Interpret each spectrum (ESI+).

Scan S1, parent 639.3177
strong (>30%): 70.0655 [C4H8N+] 72.0811 [C4H10N+] 74.0604 [C3H8NO+] 86.0966 [C5H12N+] 119.0817 [C4H11N2O2+] 120.0808 [C8H10N+] 136.0759 [C8H10NO+] 230.1138 [C9H16N3O4+]
medium (5-30%): 56.0501 [C3H6N+] 84.0445 [C4H6NO+] 84.0810 [C5H10N+] 87.0553 [C3H7N2O+] 101.0712 [C4H9N2O+] 102.0550 [C4H8NO2+] 104.0530 [C4H10NS+] 110.0715 [C5H8N3+] 116.0706 [C5H10NO2+] 129.0659 [C5H9N2O2+] 129.1022 [C6H13N2O+] 169.1337 [C9H17N2O+] 173.1291 [C8H17N2O2+] 183.1500 [C10H19N2O+] 185.1648 [C10H21N2O+] 195.0765 [C9H11N2O3+] 212.1032 [C9H14N3O3+] 215.1396 [C10H19N2O3+] 217.1376 [C10H21N2OS+] 245.1331 263.1398 [C14H19N2O3+] 343.1980 [C15H27N4O5+]
weak (<5%): 130.0866 [C6H12NO2+] 147.1129 [C6H15N2O2+] 175.1198 [C6H15N4O2+] 187.1443 [C9H19N2O2+] 197.1286 [C10H17N2O2+] 213.0869 [C9H13N2O4+]
Result: Best ion formula, uncertain: C29H47N6O8S+. This scan alone may not settle the call. RT 3.3 min.

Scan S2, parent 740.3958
strong (>30%): 70.0656 [C4H8N+] 72.0812 [C4H10N+] 86.0967 [C5H12N+] 120.0810 [C8H10N+] 740.3956 [C35H55N7NaO9+ (precursor)]
medium (5-30%): 84.0445 [C4H6NO+] 84.0812 [C5H10N+] 87.0555 [C3H7N2O+] 101.0712 [C4H9N2O+] 102.0552 [C4H8NO2+] 110.0712 [C5H8N3+] 129.1022 [C6H13N2O+] 136.0759 [C8H10NO+] 201.1237 [C9H17N2O3+] 425.2163 538.3004
weak (<5%): 56.0500 74.0603 87.1000 104.0532 129.0663 130.0660 130.0862 [C6H12NO2+] 141.1023 143.1182 159.0773 159.0916 [C10H11N2+] 169.1340 173.1287 185.1292 [C9H17N2O2+] 185.1655 187.1442 [C9H19N2O2+] 197.1291 233.1649 508.2918 637.3642
Result: Best ion formula, uncertain: C35H55N7NaO9+. This ion alone may not settle the call. RT 3.3 min.

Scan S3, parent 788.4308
strong (>30%): 70.0655 [C4H8N+] 86.0966 [C5H12N+] 101.0711 [C4H9N2O+] 169.1338 [C9H17N2O+] 272.1607 [C12H22N3O4+]
medium (5-30%): 72.0811 [C4H10N+] 84.0447 [C4H6NO+] 120.0809 [C8H10N+] 129.0663 [C5H9N2O2+] 131.1183 [C6H15N2O+] 143.1181 [C7H15N2O+] 171.1130 [C8H15N2O2+] 191.1180 [C11H15N2O+] 197.1288 [C10H17N2O2+] 203.1187 [C12H15N2O+] 217.1338 [C13H17N2O+] 219.1135 [C12H15N2O2+] 230.1294 [C13H16N3O+] 231.1133 [C13H15N2O2+] 242.1503 [C11H20N3O3+] 245.1287 [C14H17N2O2+] 259.1769 [C11H23N4O3+] 276.1341 [C14H18N3O3+] 299.1718 [C13H23N4O4+] 330.1443 361.2242 [C19H29N4O3+] 370.2097 387.1669 419.2299 472.2578 517.2779
weak (<5%): 110.0716 [C5H8N3+] 175.1078 [C7H15N2O3+] 248.1398 [C13H18N3O2+] 344.1978 [C19H26N3O3+] 489.2829
Result: Likely formula C37H57N9O10 ([M+H]+, ion C37H58N9O10+). Likely class: Polypeptides. RT 3.3 min.

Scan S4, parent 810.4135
strong (>30%): 70.0655 [C4H8N+] 72.0811 [C4H10N+] 86.0966 [C5H12N+] 120.0809 [C8H10N+]
medium (5-30%): 74.0604 [C3H8NO+] 84.0445 [C4H6NO+] 84.0809 [C5H10N+] 101.0711 [C4H9N2O+] 102.0552 [C4H8NO2+] 104.0530 110.0715 [C5H8N3+] 129.1024 [C6H13N2O+] 136.0758 [C8H10NO+] 155.0821 [C7H11N2O2+] 159.0920 [C10H11N2+] 171.1122 [C8H15N2O2+] 183.1496 [C10H19N2O+] 229.1548 [C11H21N2O3+] 330.2036 364.1955 511.2634 810.4106 [C37H57N9NaO10+ (precursor)]
weak (<5%): 56.0501 [C3H6N+] 87.0553 [C3H7N2O+] 87.1000 130.0863 [C6H12NO2+] 141.1025 [C7H13N2O+] 143.1181 [C7H15N2O+] 157.1338 [C8H17N2O+] 173.0930 181.0972 [C9H13N2O2+] 185.1284 [C9H17N2O2+] 197.1293 [C10H17N2O2+] 211.1446 392.1911 441.2109
Result: Likely formula C37H57N9O10 ([M+Na]+, ion C37H57N9NaO10+). This ion alone may not settle the call. RT 3.3 min.

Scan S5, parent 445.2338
strong (>30%): 72.0811 [C4H10N+] 86.0966 [C5H12N+] 137.0599 [C8H9O2+] 250.1440 [C14H20NO3+ loss of C10H13NO3] 267.1704 [C14H23N2O3+ loss of C10H10O3]
medium (5-30%): 70.0655 [C4H8N+] 173.1287 [C8H17N2O2+] 179.0705 [C10H11O3+] 201.1236 [C9H17N2O3+] 245.1862 [C12H25N2O3+] 251.1474 445.2337 [C24H33N2O6+ (precursor)]
weak (<5%): 120.0811 [C8H10N+] 249.1600 [C14H21N2O2+ loss of C10H12O4] 268.1743
Result: [M+H]+ of C24H32N2O6; best candidate, uncertain: JBIR-94, COc1cc(CCC(=O)NCCCCNC(=O)CCc2ccc(O)c(OC)c2)ccc1O. Likely class: Phenols. RT 3.4 min.
Chance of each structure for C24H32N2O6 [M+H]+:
0.62 JBIR-94, COc1cc(CCC(=O)NCCCCNC(=O)CCc2ccc(O)c(OC)c2)ccc1O
0.03 COc1ccc(CCC(=O)NCCCCNC(=O)CCc2ccc(OC)c(O)c2)cc1O (in silico)
0.35 other

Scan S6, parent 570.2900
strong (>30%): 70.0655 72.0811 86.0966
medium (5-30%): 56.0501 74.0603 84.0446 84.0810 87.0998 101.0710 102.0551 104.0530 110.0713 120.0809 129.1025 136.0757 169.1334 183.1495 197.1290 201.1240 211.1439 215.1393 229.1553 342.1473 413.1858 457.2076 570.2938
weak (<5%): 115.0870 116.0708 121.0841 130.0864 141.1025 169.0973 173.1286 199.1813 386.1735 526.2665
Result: By mass alone: 136.0757 C8H10NO+, 129.1025 C6H13N2O+, 120.0809 C8H10N+, 110.0713 C5H8N3+, 102.0551 C4H8NO2+, 101.0710 C4H9N2O+, 86.0966 C5H12N+, 84.0810 C5H10N+, 84.0446 C4H6NO+, 74.0603 C3H8NO+, 72.0811 C4H10N+, 70.0655 C4H8N+, 56.0501 C3H6N+. No confident formula. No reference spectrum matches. RT 3.3 min.

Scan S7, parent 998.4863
strong (>30%): 86.0966 [C5H12N+] 136.0759 [C8H10NO+] 201.1236 [C9H17N2O3+] 229.1186
medium (5-30%): 70.0656 [C4H8N+] 74.0604 [C3H8NO+] 84.0810 [C5H10N+] 104.0530 [C4H10NS+] 129.1024 [C6H13N2O+] 130.0863 [C6H12NO2+] 147.1130 [C6H15N2O2+] 169.1337 [C9H17N2O+] 217.0820 249.1606 251.1033 278.1540 279.0979 319.1654 330.1667
weak (<5%): 56.0499 [C3H6N+] 72.0812 [C4H10N+] 120.0808 171.0771 [C7H11N2O3+] 183.1133 189.0871 199.0716 202.1268 217.1370 312.1554 380.1459 391.2385 445.1927
Result: Best ion formula, uncertain: C44H72N9O15S+. Likely class: Polypeptides. RT 3.3 min.

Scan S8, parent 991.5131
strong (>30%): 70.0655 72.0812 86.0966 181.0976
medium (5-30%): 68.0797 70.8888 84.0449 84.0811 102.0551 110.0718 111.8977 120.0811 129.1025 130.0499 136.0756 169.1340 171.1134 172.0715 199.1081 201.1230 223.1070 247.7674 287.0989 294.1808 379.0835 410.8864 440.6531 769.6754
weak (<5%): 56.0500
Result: By mass alone: 172.0715 C6H10N3O3+, 171.1134 C8H15N2O2+, 169.1340 C9H17N2O+, 136.0756 C8H10NO+, 130.0499 C5H8NO3+, 129.1025 C6H13N2O+, 120.0811 C8H10N+, 110.0718 C5H8N3+, 102.0551 C4H8NO2+, 86.0966 C5H12N+, 84.0811 C5H10N+, 84.0449 C4H6NO+, 72.0812 C4H10N+, 70.0655 C4H8N+. No confident formula. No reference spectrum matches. RT 3.4 min.

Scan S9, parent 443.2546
strong (>30%): 86.0966 [C5H12N+] 130.1229 [C7H16NO+] 206.1180 [C12H16NO2+] 295.2017 [C16H27N2O3+ loss of C9H8O2]
medium (5-30%): 70.0655 [C4H8N+] 72.0812 [C4H10N+] 84.0445 [C4H6NO+] 84.0810 [C5H10N+] 107.0493 [C7H7O+] 110.0716 116.1071 [C6H14NO+] 120.0809 [C8H10N+] 129.1023 [C6H13N2O+] 136.0760 [C8H10NO+] 149.0600 [C9H9O2+] 207.1214 277.1913 [C16H25N2O2+ loss of C9H10O3] 278.1747 [C16H24NO3+ loss of C9H11NO2] 443.2552 [C25H35N2O5+ (precursor)]
weak (<5%): 87.0999 132.1019 [C6H14NO2+] 157.1340 [C8H17N2O+] 173.1288 177.0549 [C10H9O3+]
Result: Likely formula C25H34N2O5 ([M+H]+, ion C25H35N2O5+). This scan alone may not settle the call. RT 3.3 min.
Chance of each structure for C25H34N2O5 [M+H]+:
0.13 O=C(CCc1ccc(O)cc1)NCCCN(CCCCO)C(=O)CCc1ccc(O)cc1 (in silico)
0.87 other

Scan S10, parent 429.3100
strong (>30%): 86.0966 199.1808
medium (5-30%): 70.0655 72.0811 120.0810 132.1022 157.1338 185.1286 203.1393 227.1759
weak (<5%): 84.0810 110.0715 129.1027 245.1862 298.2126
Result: By mass alone: 157.1338 C8H17N2O+, 132.1022 C6H14NO2+, 120.0810 C8H10N+, 86.0966 C5H12N+, 72.0811 C4H10N+, 70.0655 C4H8N+. Formula candidates: C26H41N2O3+ (score 0.24, explains 91%). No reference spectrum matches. RT 3.2 min.

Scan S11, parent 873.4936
strong (>30%): 70.0655 [C4H8N+] 72.0812 [C4H10N+] 86.0966 [C5H12N+] 185.1652 [C10H21N2O+]
medium (5-30%): 74.0602 [C3H8NO+] 84.0448 [C4H6NO+] 84.0810 [C5H10N+] 89.0598 [C4H9O2+] 102.0551 [C4H8NO2+] 110.0714 [C5H8N3+] 120.0809 [C8H10N+] 129.1024 [C6H13N2O+] 133.0863 [C6H13O3+] 136.0760 [C8H10NO+] 169.1342 [C9H17N2O+] 173.1292 [C8H17N2O2+] 183.1129 [C9H15N2O2+] 187.1449 [C9H19N2O2+] 197.1290 [C10H17N2O2+] 201.1233 [C9H17N2O3+] 213.1596 [C11H21N2O2+] 215.1397 [C10H19N2O3+] 217.0825 [C8H13N2O5+] 225.1235 [C11H17N2O3+] 229.1179 [C10H17N2O4+] 243.1347 245.0767 [C9H13N2O6+] 253.2278 [C15H29N2O+] 296.1984 328.1892 [C16H22N7O+] 358.1619 441.1993 457.2285
weak (<5%): 140.1433 154.1597 185.0559
Result: Best ion formula, uncertain: C39H69N8O14+. RT 3.4 min.

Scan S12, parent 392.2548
strong (>30%): 86.0966 [C5H12N+]
medium (5-30%): 70.0655 [C4H8N+] 72.0811 [C4H10N+] 120.0809 [C8H10N+] 199.1807 [C11H23N2O+ loss of C10H11NO3] 227.1759 [C12H23N2O2+ loss of C9H11NO2] 233.1653 [C14H21N2O+ loss of C7H13NO3] 279.1701 [C15H23N2O3+ loss of C6H11NO]
weak (<5%): 166.0863
Result: [M+H]+ of C21H33N3O4; a weak lead is Leu-Ile-Phe, CCC(C)C(NC(=O)C(N)CC(C)C)C(=O)NC(Cc1ccccc1)C(=O)O or something close to it. Likely class: Polypeptides. RT 3.3 min.
Chance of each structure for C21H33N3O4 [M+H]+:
0.14 Leu-Leu-Phe, CC(C)CC(N)C(=O)NC(CC(C)C)C(=O)NC(Cc1ccccc1)C(=O)O
0.05 Ile-Leu-Phe, CCC(C)C(N)C(=O)NC(CC(C)C)C(=O)NC(Cc1ccccc1)C(=O)O
0.04 Ile-Ile-Phe, CCC(C)C(N)C(=O)NC(C(=O)NC(Cc1ccccc1)C(=O)O)C(C)CC
0.03 Leu-Ile-Phe, CCC(C)C(NC(=O)C(N)CC(C)C)C(=O)NC(Cc1ccccc1)C(=O)O
0.74 other

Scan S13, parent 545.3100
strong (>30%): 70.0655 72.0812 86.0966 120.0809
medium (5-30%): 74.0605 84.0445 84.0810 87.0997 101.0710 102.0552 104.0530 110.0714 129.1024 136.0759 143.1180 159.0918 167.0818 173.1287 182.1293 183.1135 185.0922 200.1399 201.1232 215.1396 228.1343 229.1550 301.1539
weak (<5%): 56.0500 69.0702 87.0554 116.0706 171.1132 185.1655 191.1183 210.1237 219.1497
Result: By mass alone: 173.1287 C8H17N2O2+, 167.0818 C8H11N2O2+, 159.0918 C10H11N2+, 143.1180 C7H15N2O+, 136.0759 C8H10NO+, 129.1024 C6H13N2O+, 120.0809 C8H10N+, 110.0714 C5H8N3+, 102.0552 C4H8NO2+, 101.0710 C4H9N2O+, 86.0966 C5H12N+, 84.0810 C5H10N+, 84.0445 C4H6NO+, 74.0605 C3H8NO+, 72.0812 C4H10N+, 70.0655 C4H8N+. No confident formula. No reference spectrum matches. RT 3.3 min.

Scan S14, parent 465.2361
strong (>30%): 86.0966 [C5H12N+] 465.2365 [C22H33N4O7+ (precursor)]
medium (5-30%): 70.0655 [C4H8N+] 72.0811 [C4H10N+] 84.0446 [C4H6NO+] 84.0810 [C5H10N+] 110.0715 [C5H8N3+] 120.0809 [C8H10N+] 129.1024 [C6H13N2O+] 136.0763 [C8H10NO+] 159.0919 [C10H11N2+] 207.1129 [C11H15N2O2+] 273.1345
weak (<5%): 74.0602 [C3H8NO+] 87.0551 [C3H7N2O+] 101.0712 102.0548 [C4H8NO2+] 104.0530 116.0707 [C5H10NO2+] 130.0654 [C9H8N+] 130.0865 [C6H12NO2+] 156.0768 201.1238 [C9H17N2O3+] 231.1703 235.1082 [C12H15N2O3+]
Result: Best ion formula, uncertain: C22H33N4O7+. This ion alone may not settle the call. RT 3.3 min.

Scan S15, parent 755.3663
strong (>30%): 86.0966 [C5H12N+] 136.0760 [C8H10NO+]
medium (5-30%): 70.0655 [C4H8N+] 72.0811 [C4H10N+] 84.0445 [C4H6NO+] 84.0809 [C5H10N+] 110.0714 [C5H8N3+] 120.0812 [C8H10N+] 129.1020 [C6H13N2O+] 142.1228 [C8H16NO+] 187.1082 [C8H15N2O3+] 187.1441 [C9H19N2O2+] 197.1287 [C10H17N2O2+] 215.1396 [C10H19N2O3+] 217.0807 249.1612 251.1026 [C12H15N2O4+] 263.1410 277.1550 [C15H21N2O3+] 279.0973 [C13H15N2O5+] 312.1556 [C14H22N3O5+] 330.1669 [C14H24N3O6+] 380.1450 465.2350 493.2308
weak (<5%): 74.0604 [C3H8NO+] 102.0552 [C4H8NO2+] 116.0708 137.0790 150.0586 156.0770 169.1337 199.1808 [C11H23N2O+] 392.1830
Result: Likely formula C34H54N6O11S ([M+H]+, ion C34H55N6O11S+). RT 3.3 min.

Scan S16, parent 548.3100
strong (>30%): 70.0655 [C4H8N+] 72.0811 [C4H10N+] 86.0966 [C5H12N+] 104.0528 120.0808 [C8H10N+] 187.1443 [C9H19N2O2+] 215.1394 [C10H19N2O3+]
medium (5-30%): 56.0500 [C3H6N+] 74.0604 [C3H8NO+] 84.0445 [C4H6NO+] 84.0809 [C5H10N+] 100.0759 [C5H10NO+] 101.0711 [C4H9N2O+] 102.0549 [C4H8NO2+] 110.0714 [C5H8N3+] 116.0706 [C5H10NO2+] 129.1024 [C6H13N2O+] 130.0685 132.1021 [C6H14NO2+] 136.0759 [C8H10NO+] 143.1180 [C7H15N2O+] 146.0815 [C6H12NO3+] 159.0921 [C10H11N2+] 169.1341 [C9H17N2O+] 175.0904 183.1494 [C10H19N2O+] 185.1652 [C10H21N2O+] 203.0851 [C16H11+] 203.1393 [C9H19N2O3+] 213.1604 [C11H21N2O2+] 259.1654 [C12H23N2O4+] 263.1395 [C14H19N2O3+] 287.1594 [C11H21N5O4+•] 334.1793 343.1656 [C19H23N2O4+] 346.1798
Result: Best ion formula, uncertain: C27H42N5O7+. This ion alone may not settle the call. RT 3.3 min.

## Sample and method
Source: Mus musculus
Instrument: Q Exactive
Study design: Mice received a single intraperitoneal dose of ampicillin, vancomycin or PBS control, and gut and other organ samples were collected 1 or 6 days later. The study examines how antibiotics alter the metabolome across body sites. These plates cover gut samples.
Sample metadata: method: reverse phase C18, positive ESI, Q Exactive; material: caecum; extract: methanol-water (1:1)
Title: ABX 3D Mouse Plates 1-16
